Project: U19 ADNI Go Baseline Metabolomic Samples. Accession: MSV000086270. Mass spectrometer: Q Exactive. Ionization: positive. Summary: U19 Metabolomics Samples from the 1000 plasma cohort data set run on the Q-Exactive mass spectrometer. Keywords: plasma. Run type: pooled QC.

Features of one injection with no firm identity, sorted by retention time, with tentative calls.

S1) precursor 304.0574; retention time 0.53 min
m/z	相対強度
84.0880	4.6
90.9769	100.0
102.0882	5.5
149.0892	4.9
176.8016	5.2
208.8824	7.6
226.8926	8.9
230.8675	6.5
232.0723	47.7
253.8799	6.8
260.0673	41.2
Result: The ion is C16H11NNaO4+. Another ion of the same compound would help confirm this. Much of the strong signal is not assigned to this ion.

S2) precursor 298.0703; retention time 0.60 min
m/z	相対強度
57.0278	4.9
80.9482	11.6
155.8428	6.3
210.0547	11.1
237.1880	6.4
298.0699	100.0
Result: Ion formula probably C16H12NO5+. A better scan would help confirm this.

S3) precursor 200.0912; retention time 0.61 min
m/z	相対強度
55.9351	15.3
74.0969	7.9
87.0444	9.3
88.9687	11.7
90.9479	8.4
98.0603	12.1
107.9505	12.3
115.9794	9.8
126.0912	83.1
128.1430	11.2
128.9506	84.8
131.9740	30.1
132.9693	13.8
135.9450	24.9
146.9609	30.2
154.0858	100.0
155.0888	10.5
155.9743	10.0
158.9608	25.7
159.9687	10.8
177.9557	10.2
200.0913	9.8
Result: The ion is C9H14NO4+. Another ion of the same compound would help confirm this. Much of the strong signal is not assigned to this ion.

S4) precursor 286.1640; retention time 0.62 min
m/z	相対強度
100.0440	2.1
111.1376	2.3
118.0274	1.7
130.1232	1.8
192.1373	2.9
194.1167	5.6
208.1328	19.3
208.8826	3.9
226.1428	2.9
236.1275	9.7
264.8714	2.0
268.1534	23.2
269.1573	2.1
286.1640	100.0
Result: Ion formula probably C14H24NO5+.
Fragment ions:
- 130.1232 C7H16NO+
- 192.1373 C12H18NO+ loss of C2H6O4
- 194.1167 C11H16NO2+ loss of C3H8O3
- 208.1328 C12H18NO2+ loss of C2H6O3
- 226.1428 C12H20NO3+ loss of C2H4O2
- 236.1275 C13H18NO3+ loss of CH6O2
- 268.1534 C14H22NO4+ loss of H2O
- 286.1640 C14H24NO5+ precursor

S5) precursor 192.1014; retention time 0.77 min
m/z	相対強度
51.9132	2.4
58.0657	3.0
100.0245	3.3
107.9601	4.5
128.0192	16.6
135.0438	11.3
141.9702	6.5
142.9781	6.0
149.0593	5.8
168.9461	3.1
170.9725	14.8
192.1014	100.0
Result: Ion formula probably C11H14NO2+. A better scan would help confirm this.

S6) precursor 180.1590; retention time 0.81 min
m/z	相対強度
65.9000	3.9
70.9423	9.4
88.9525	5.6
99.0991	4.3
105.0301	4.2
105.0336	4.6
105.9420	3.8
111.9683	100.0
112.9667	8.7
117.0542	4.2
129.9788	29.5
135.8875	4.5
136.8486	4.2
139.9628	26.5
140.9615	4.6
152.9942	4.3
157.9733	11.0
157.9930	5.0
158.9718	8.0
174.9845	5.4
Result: Reads as inorganic or metal-containing ion.

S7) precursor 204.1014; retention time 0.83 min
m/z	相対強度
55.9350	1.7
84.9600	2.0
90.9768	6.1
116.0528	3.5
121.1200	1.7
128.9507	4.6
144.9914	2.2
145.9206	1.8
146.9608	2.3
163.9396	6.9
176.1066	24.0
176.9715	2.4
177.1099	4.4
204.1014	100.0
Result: Ion formula probably C12H14NO2+. May be an in-source fragment.

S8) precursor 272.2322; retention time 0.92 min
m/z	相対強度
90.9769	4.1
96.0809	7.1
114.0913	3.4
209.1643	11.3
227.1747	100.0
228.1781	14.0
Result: Neutral losses: C2H7N to 227.1747. Ranked ion formulas (unconfirmed): C14H30N3O2+ (score 0.52, explains 57%). Top candidate: [M+H]+ of C14H29N3O2. Assuming C14H30N3O2+: fragments: 227.1747 C12H23N2O2+, 209.1643 C12H21N2O+, 96.0809 C6H10N+.

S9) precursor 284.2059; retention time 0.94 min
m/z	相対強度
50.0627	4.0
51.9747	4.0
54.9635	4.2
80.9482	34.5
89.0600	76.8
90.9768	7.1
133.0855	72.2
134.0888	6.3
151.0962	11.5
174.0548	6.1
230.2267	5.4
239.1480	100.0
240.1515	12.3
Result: Ion C12H30NO6+, likely [M+NH4]+ of C12H26O6; structure open. Likely class: Organooxygen compounds.
Fragment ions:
- 89.0600 C4H9O2+
- 133.0855 C6H13O3+
- 151.0962 C6H15O4+
- 239.1480 C10H23O6+ loss of C2H7N
Structure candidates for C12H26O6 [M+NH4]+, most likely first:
- 3,6,9,12,15-Pentaoxaheptadecan-1-ol, CCOCCOCCOCCOCCOCCO 0.28
- other 0.72

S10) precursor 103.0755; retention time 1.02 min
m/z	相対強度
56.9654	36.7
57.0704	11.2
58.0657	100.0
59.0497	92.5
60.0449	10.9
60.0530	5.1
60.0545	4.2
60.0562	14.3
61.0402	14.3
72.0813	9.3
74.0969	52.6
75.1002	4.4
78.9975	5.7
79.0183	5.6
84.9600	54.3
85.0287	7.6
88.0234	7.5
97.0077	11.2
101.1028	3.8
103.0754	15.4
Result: Ion formula probably C5H11O2+. This spectrum alone may not be enough to confirm it.

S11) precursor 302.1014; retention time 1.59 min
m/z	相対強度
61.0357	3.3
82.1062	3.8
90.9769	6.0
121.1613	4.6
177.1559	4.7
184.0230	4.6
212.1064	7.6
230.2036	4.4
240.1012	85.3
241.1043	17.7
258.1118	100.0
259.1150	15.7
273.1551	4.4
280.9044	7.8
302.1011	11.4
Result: Neutral losses: CO2 to 258.1118. Ranked ion formulas (unconfirmed): C16H16NO5+ (score 0.83, explains 44%). Top candidate: [M+H]+ of C16H15NO5. Assuming C16H16NO5+: fragments: 258.1118 C15H16NO3+, 240.1012 C15H14NO2+, 212.1064 C14H14NO+, 184.0230 C7H6NO5+.

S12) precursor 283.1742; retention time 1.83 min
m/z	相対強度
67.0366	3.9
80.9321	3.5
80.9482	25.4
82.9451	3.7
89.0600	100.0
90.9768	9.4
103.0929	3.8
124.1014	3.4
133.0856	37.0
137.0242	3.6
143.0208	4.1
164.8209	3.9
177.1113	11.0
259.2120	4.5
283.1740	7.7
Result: Tentatively Hexaethylene glycol, OCCOCCOCCOCCOCCOCCO (C12H26O7, [M+H]+). Another ion of the same compound would help confirm this.
Fragment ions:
- 89.0600 C4H9O2+
- 133.0856 C6H13O3+
- 177.1113 C8H17O4+
- 283.1740 C12H27O7+ precursor

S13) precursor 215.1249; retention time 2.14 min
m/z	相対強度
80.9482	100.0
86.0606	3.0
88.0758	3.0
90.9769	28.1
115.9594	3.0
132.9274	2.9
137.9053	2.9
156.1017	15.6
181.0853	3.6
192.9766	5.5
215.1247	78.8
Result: The ion is C9H20NaO4+. Another ion of the same compound would help confirm this. Much of the strong signal is not assigned to this ion.

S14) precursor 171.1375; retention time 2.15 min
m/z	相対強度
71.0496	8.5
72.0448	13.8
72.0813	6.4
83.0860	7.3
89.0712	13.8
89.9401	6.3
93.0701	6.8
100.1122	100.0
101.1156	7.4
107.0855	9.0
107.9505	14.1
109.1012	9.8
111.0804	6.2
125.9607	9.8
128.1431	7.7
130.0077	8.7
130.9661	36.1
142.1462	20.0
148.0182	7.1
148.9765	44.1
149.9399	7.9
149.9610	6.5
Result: Ion C10H19O2+, likely [M+H]+ of C10H18O2; structure open. Much of the strong signal is not assigned to this ion.

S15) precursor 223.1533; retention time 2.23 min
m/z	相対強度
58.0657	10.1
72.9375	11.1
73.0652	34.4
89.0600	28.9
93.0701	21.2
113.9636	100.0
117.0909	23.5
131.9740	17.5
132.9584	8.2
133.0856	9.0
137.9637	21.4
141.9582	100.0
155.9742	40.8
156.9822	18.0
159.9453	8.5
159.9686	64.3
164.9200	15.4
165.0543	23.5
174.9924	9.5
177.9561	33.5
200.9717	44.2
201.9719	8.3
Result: Ion formula probably C10H23O5+. Much of the strong signal is not assigned to this ion.
